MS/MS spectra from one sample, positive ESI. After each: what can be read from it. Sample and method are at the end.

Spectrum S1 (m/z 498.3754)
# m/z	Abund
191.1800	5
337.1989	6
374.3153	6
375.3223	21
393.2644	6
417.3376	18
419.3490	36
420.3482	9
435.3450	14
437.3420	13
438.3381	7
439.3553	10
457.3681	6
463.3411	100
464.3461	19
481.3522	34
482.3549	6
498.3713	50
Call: Neutral losses: NH3 to 481.3522, H2O + NH3 to 463.3411. No formula scored well. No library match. RT 12.2 min.

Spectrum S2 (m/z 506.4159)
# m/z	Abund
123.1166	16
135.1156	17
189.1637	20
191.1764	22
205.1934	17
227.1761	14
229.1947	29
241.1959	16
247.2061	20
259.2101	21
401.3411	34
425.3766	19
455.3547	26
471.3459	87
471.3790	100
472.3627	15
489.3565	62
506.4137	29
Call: Neutral losses: H2O + NH3 to 471.3790. No formula scored well. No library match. RT 12.2 min.

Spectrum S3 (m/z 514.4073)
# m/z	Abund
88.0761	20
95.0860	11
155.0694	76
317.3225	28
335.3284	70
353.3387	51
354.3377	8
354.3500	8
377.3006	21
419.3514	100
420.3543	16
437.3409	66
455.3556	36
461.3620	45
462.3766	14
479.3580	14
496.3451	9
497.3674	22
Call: Ion formula probably C29H56NO6+. A better scan would help confirm this. RT 12.1 min.
Fragment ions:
  462.3766 C25H52NO6+ (loss of C4H4)
  461.3620 C29H49O4+ (loss of 2 H2O + NH3)
  419.3514 C27H47O3+ (loss of C2H9NO3)
  354.3377 C22H44NO2+
  353.3387 C23H45O2+
  335.3284 C23H43O+
  317.3225 C23H41+
  155.0694 C8H11O3+
  95.0860 C7H11+

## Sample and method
Organism or sample type: Euphorbia fiherenensis
Mass spectrometer: Maxis II q-TOF
Preparation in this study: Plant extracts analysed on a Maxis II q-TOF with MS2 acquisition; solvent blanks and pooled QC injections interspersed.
Dataset: Various plant parts
Tags: Euphorbia, LC-MS
